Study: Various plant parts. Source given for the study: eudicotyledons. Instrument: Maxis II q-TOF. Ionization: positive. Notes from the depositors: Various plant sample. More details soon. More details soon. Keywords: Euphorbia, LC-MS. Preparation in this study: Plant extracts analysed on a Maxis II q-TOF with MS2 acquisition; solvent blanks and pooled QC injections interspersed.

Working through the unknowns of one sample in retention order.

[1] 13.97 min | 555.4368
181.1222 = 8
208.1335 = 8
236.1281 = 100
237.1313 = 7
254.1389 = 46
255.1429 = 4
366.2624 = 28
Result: Ion formula probably C31H59N2O6+. Another ion of the same compound would help confirm this. Estimated probability 0.67.
Annotated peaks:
- 366.2624 = C21H36NO4+
- 254.1389 = C13H20NO4+
- 236.1281 = C13H18NO3+
- 208.1335 = C12H18NO2+
- 181.1222 = C11H17O2+

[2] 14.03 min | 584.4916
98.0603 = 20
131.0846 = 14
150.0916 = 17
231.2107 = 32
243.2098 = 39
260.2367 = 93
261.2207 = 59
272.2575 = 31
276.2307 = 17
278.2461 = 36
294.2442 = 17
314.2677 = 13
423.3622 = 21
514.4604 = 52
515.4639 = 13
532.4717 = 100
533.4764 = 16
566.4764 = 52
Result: Ion C34H66NO6+, likely [M+H]+ of C34H65NO6; structure open. Estimated probability 0.90.
Annotated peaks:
- 566.4764 = C34H64NO5+ (loss of H2O)
- 314.2677 = C18H36NO3+
- 294.2442 = C18H32NO2+
- 278.2461 = C18H32NO+
- 276.2307 = C18H30NO+
- 272.2575 = C16H34NO2+
- 261.2207 = C18H29O+
- 260.2367 = C18H30N+
- 243.2098 = C18H27+
- 231.2107 = C17H27+
- 150.0916 = C9H12NO+
- 131.0846 = C10H11+
- 98.0603 = C5H8NO+

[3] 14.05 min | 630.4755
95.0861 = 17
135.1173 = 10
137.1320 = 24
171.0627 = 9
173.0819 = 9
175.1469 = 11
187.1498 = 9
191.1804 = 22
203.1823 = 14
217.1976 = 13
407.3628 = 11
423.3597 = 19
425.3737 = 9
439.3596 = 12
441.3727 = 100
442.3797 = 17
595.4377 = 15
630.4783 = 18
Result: Ion formula probably C38H64NO6+. Class: Prenol lipids. Estimated probability 0.81.
Annotated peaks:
- 630.4783 = C38H64NO6+ precursor
- 595.4377 = C38H59O5+ (loss of H2O + NH3)
- 442.3797 = C30H50O2+•
- 441.3727 = C30H49O2+
- 439.3596 = C30H47O2+
- 423.3597 = C30H47O+
- 173.0819 = C8H13O4+
- 137.1320 = C10H17+
- 95.0861 = C7H11+

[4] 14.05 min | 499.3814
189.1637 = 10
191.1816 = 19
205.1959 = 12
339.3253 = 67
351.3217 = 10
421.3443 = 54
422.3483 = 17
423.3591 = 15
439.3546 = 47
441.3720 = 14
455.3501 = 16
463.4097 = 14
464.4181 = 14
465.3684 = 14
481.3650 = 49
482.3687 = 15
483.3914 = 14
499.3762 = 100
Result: Ion formula probably C32H51O4+. This scan alone may not settle the call. Estimated probability 0.78.
Annotated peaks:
- 499.3762 = C32H51O4+ precursor
- 481.3650 = C32H49O3+ (loss of H2O)
- 455.3501 = C30H47O3+ (loss of C2H4O)
- 441.3720 = C30H49O2+ (loss of C2H2O2)
- 439.3546 = C30H47O2+ (loss of C2H4O2)
- 421.3443 = C30H45O+ (loss of C2H6O3)
- 339.3253 = C22H43O2+
- 205.1959 = C15H25+

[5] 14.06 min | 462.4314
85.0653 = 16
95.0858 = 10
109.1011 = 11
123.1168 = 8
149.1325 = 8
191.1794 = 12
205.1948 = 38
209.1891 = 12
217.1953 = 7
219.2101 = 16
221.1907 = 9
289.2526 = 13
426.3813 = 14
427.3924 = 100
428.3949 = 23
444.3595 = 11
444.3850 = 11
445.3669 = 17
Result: Ion C30H56NO2+, likely [M+NH4]+ of C30H52O2; structure open. This scan alone may not settle the call. Estimated probability 0.77.
Annotated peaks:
- 427.3924 = C30H51O+ (loss of H2O + NH3)
- 289.2526 = C20H33O+
- 221.1907 = C15H25O+
- 219.2101 = C16H27+
- 217.1953 = C16H25+
- 209.1891 = C14H25O+
- 205.1948 = C15H25+
- 109.1011 = C8H13+
- 95.0858 = C7H11+
- 85.0653 = C5H9O+

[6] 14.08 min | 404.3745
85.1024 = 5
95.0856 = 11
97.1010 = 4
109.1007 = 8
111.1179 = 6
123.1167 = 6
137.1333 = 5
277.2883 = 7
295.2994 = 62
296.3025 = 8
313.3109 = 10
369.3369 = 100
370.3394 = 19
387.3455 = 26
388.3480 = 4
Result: A weak lead: MG 20:0, C23H46O4, [M+NH4]+. Estimated probability 0.50.
Annotated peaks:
- 387.3455 = C23H47O4+ (loss of NH3)
- 369.3369 = C23H45O3+ (loss of H2O + NH3)
- 313.3109 = C20H41O2+ (loss of C3H9NO2)
- 295.2994 = C20H39O+
- 277.2883 = C20H37+
- 137.1333 = C10H17+
- 109.1007 = C8H13+
- 97.1010 = C7H13+
- 95.0856 = C7H11+

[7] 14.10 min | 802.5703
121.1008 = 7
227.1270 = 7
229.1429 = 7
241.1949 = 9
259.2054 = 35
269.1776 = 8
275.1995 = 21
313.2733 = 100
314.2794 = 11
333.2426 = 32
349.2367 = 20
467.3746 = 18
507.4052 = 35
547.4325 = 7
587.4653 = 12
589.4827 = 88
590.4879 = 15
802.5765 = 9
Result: Not annotated.

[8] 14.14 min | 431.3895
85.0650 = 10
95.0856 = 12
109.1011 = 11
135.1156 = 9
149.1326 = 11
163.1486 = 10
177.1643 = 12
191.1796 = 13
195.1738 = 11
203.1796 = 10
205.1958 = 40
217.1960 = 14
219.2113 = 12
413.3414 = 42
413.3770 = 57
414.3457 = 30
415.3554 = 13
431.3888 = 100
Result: Ion C29H51O2+, likely [M+H]+ of C29H50O2; structure open. Estimated probability 0.83.
Annotated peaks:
- 431.3888 = C29H51O2+ precursor
- 415.3554 = C28H47O2+ (loss of CH4)
- 413.3770 = C29H49O+ (loss of H2O)
- 219.2113 = C16H27+
- 217.1960 = C16H25+
- 205.1958 = C15H25+
- 195.1738 = C13H23O+
- 177.1643 = C13H21+
- 109.1011 = C8H13+
- 95.0856 = C7H11+
- 85.0650 = C5H9O+

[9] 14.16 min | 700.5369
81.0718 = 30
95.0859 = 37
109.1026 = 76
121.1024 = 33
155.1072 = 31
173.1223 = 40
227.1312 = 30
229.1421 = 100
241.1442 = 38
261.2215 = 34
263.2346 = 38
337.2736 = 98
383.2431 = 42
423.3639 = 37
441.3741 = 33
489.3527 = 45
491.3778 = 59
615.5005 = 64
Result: By mass alone: 155.1072 C9H15O2+, 95.0859 C7H11+.

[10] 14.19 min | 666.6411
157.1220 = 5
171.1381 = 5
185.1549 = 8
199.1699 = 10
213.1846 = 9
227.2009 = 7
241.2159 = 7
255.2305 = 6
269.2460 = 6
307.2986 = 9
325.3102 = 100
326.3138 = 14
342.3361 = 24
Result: Ranked ion formulas (unconfirmed): C42H84NO4+ 0.79. If C42H84NO4+: main product ions: 342.3361 C21H44NO2+, 325.3102 C21H41O2+, 307.2986 C21H39O+, 269.2460 C17H33O2+, 255.2305 C16H31O2+, 241.2159 C15H29O2+, 227.2009 C14H27O2+, 213.1846 C13H25O2+, 199.1699 C12H23O2+, 171.1381 C10H19O2+, 157.1220 C9H17O2+.

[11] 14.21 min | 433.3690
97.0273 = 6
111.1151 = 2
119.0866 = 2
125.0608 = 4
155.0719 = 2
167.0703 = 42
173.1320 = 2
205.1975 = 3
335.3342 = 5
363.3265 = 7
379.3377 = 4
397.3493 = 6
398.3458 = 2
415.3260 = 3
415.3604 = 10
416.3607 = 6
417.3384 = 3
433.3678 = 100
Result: Ion C28H49O3+, likely [M+H]+ of C28H48O3; structure open. This scan alone may not settle the call. Estimated probability 0.78.
Annotated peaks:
- 433.3678 = C28H49O3+ precursor
- 417.3384 = C27H45O3+ (loss of CH4)
- 379.3377 = C28H43+ (loss of 3 H2O)
- 363.3265 = C24H43O2+ (loss of C4H6O)
- 173.1320 = C13H17+
- 167.0703 = C9H11O3+

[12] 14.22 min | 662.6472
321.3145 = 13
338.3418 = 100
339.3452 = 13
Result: Ranked ion formulas (unconfirmed): C43H84NO3+ 0.56. The first would be C43H83NO3 as [M+H]+. If C43H84NO3+: assigned ions: 338.3418 C22H44NO+, 321.3145 C22H41O+.

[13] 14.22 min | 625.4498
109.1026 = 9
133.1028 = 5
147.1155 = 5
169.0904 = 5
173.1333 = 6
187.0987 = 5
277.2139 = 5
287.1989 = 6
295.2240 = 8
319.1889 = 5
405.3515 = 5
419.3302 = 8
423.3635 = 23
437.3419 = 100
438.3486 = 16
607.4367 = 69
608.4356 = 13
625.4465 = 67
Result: Ion formula probably C39H61O6+. Estimated probability 0.57.
Annotated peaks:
- 625.4465 = C39H61O6+ precursor
- 607.4367 = C39H59O5+ (loss of H2O)
- 438.3486 = C30H46O2+•
- 437.3419 = C30H45O2+
- 423.3635 = C30H47O+
- 419.3302 = C30H43O+
- 405.3515 = C30H45+
- 319.1889 = C19H27O4+
- 287.1989 = C19H27O2+
- 173.1333 = C13H17+
Chance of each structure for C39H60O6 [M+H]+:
- 0.18 CC=C(C)C(=O)OC1CC(C)(C)CC2C3=CCC4C5(C)CCC(OC(=O)CCC)C(C)(C)C5CCC4(C)C3(C)CCC12C(=O)O
- 0.14 CCCC(=O)OC1CCC2(C)C(CCC3(C)C2CC=C2C4CC(C)(C)CC(OC(=O)C=C(C)C)C4(C(=O)O)CCC23C)C1(C)C
- 0.11 CC=C(C)C(=O)OC1CC(C)(C)CC2C3=CCC4C5(C)CCC(OC(=O)C(C)C)C(C)(C)C5CCC4(C)C3(C)CCC12C(=O)O
- 0.11 CC(C)=CC(=O)OC1CC(C)(C)CC2C3=CCC4C5(C)CCC(OC(=O)C(C)C)C(C)(C)C5CCC4(C)C3(C)CCC12C(=O)O
- 0.46 none of these

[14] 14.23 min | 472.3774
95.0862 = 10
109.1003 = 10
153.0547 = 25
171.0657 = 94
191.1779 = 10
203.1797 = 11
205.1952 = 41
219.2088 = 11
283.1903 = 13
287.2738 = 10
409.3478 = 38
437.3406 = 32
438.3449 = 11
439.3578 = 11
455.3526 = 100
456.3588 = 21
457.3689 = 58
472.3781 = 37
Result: Ion formula probably C30H50NO3+. This scan alone may not settle the call. Estimated probability 0.55.
Annotated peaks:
- 472.3781 = C30H50NO3+ precursor
- 455.3526 = C30H47O3+ (loss of NH3)
- 437.3406 = C30H45O2+ (loss of H2O + NH3)
- 409.3478 = C29H45O+ (loss of CH5NO2)
- 287.2738 = C21H35+
- 205.1952 = C15H25+
- 153.0547 = C8H9O3+
- 109.1003 = C8H13+
- 95.0862 = C7H11+

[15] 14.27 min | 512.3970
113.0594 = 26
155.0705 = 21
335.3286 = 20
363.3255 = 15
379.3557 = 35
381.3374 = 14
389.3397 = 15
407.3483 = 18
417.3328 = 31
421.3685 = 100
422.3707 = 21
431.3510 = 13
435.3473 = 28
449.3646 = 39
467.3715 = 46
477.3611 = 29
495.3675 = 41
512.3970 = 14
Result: Ion C29H54NO6+, likely [M+NH4]+ of C29H50O6; structure open. Estimated probability 0.84.
Annotated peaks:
- 512.3970 = C29H54NO6+ precursor
- 495.3675 = C29H51O6+ (loss of NH3)
- 467.3715 = C28H51O5+ (loss of CH3NO)
- 449.3646 = C28H49O4+ (loss of CH5NO2)
- 435.3473 = C27H47O4+ (loss of C2H7NO2)
- 431.3510 = C28H47O3+ (loss of CH7NO3)
- 421.3685 = C27H49O3+ (loss of C2H5NO3)
- 389.3397 = C26H45O2+
- 381.3374 = C24H45O3+
- 379.3557 = C25H47O2+
- 363.3255 = C24H43O2+
- 155.0705 = C8H11O3+
- 113.0594 = C6H9O2+

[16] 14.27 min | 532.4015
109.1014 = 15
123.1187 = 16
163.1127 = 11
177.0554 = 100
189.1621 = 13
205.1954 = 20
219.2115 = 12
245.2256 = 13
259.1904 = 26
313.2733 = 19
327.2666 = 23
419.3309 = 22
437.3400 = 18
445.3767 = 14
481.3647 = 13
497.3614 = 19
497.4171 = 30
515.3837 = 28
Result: Ion formula probably C32H54NO5+. Estimated probability 0.63.
Annotated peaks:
- 497.3614 = C32H49O4+ (loss of H2O + NH3)
- 437.3400 = C30H45O2+ (loss of C2H9NO3)
- 419.3309 = C30H43O+
- 327.2666 = C23H35O+
- 313.2733 = C19H37O3+
- 259.1904 = C14H27O4+
- 245.2256 = C18H29+
- 219.2115 = C16H27+
- 205.1954 = C15H25+
- 177.0554 = C10H9O3+
- 163.1127 = C11H15O+
- 109.1014 = C8H13+

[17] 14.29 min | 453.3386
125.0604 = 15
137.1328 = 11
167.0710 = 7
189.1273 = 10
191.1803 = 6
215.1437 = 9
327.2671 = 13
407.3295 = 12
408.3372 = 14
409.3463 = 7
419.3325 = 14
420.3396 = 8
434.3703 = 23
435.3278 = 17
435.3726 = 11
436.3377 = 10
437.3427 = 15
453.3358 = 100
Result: The ion is C30H45O3+. Estimated probability 0.95.
Annotated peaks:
- 453.3358 = C30H45O3+ precursor
- 435.3278 = C30H43O2+ (loss of H2O)
- 409.3463 = C29H45O+ (loss of CO2)
- 408.3372 = C29H44O+•
- 407.3295 = C29H43O+ (loss of CH2O2)
- 327.2671 = C23H35O+
- 215.1437 = C15H19O+
- 189.1273 = C13H17O+
- 167.0710 = C9H11O3+
- 137.1328 = C10H17+
- 125.0604 = C7H9O2+

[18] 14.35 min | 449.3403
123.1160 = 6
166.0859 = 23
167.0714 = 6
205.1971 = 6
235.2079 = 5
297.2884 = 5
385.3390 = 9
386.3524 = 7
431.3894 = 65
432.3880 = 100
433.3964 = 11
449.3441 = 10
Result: The ion is C29H46NaO2+. Another ion of the same compound would help confirm this. Much of the strong signal is not assigned to this ion.

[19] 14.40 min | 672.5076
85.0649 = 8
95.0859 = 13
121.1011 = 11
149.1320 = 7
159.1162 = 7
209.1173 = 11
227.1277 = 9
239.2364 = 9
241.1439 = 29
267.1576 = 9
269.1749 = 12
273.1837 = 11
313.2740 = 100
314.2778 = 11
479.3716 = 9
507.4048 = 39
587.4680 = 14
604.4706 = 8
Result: Ranked ion formulas (unconfirmed): C37H70NO9+ 0.62. If C37H70NO9+: peaks explained: 507.4048 C31H55O5+, 479.3716 C29H51O5+, 313.2740 C19H37O3+, 273.1837 C18H25O2+, 269.1749 C15H25O4+, 267.1576 C15H23O4+, 241.1439 C13H21O4+, 239.2364 C16H31O+, 227.1277 C12H19O4+, 209.1173 C12H17O3+, 159.1162 C12H15+, 95.0859 C7H11+, 85.0649 C5H9O+.

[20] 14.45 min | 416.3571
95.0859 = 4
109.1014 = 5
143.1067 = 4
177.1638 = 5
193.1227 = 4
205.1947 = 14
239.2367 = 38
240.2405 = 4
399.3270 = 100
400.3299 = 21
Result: Ranked ion formulas (unconfirmed): C24H50NO2S+ 0.29. Neutral losses: NH3 to 399.3270. By mass alone: 109.1014 C8H13+.

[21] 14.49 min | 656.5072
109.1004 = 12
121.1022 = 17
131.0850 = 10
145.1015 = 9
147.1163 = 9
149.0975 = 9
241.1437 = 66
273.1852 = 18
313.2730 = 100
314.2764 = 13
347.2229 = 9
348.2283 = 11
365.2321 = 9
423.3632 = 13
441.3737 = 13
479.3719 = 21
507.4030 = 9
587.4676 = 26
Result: By mass alone: 147.1163 C11H15+, 145.1015 C11H13+, 131.0850 C10H11+, 109.1004 C8H13+.

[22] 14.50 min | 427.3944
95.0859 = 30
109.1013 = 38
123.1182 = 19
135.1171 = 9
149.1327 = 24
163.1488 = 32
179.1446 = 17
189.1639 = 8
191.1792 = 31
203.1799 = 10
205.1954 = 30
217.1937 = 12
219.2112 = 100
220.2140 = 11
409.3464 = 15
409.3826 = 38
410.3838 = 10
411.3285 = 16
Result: Ion C30H51O+, likely [M+H]+ of C30H50O; structure open. Class: Prenol lipids. Estimated probability 0.86.
Annotated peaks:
- 409.3826 = C30H49+ (loss of H2O)
- 219.2112 = C16H27+
- 205.1954 = C15H25+
- 109.1013 = C8H13+
- 95.0859 = C7H11+

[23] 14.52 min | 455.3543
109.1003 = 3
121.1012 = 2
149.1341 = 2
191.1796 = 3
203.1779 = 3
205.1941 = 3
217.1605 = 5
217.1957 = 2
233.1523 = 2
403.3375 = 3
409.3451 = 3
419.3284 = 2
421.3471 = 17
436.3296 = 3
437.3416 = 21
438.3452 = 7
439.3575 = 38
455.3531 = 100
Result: The ion is C30H47O3+.

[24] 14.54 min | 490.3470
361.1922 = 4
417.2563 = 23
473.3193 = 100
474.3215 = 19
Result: Ranked ion formulas (unconfirmed): C28H48N3O2S+ 0.16. Neutral losses: NH3 to 473.3193.

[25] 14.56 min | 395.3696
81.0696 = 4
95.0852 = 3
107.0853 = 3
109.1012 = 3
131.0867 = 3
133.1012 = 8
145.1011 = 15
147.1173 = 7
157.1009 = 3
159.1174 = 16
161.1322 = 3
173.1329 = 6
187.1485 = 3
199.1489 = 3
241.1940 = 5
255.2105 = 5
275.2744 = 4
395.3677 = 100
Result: Ion formula probably C29H47+. Class: Steroids and steroid derivatives. Estimated probability 0.88.
Annotated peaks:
- 395.3677 = C29H47+ precursor
- 275.2744 = C20H35+
- 255.2105 = C19H27+
- 241.1940 = C18H25+
- 199.1489 = C15H19+
- 187.1485 = C14H19+
- 173.1329 = C13H17+
- 159.1174 = C12H15+
- 157.1009 = C12H13+
- 147.1173 = C11H15+
- 145.1011 = C11H13+
- 109.1012 = C8H13+
- 107.0853 = C8H11+
- 95.0852 = C7H11+
- 81.0696 = C6H9+
Chance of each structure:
- 0.19 Ikshusterol, CCC(CCC(C)C1CCC2C3C(O)C=C4CC(O)CCC4(C)C3CCC12C)C(C)C as [M+H-2H2O]+
- 0.04 Stigmast-4-ene-3,6-diol, CCC(CCC(C)C1CCC2C3CC(O)C4=CC(O)CCC4(C)C3CCC12C)C(C)C as [M+H-2H2O]+
- 0.04 CCC(CCC(C)C1CCC2C3C=CC4=CC=CCC4(C)C3CCC12C)C(C)C as [M+H]+
- 0.73 none of these
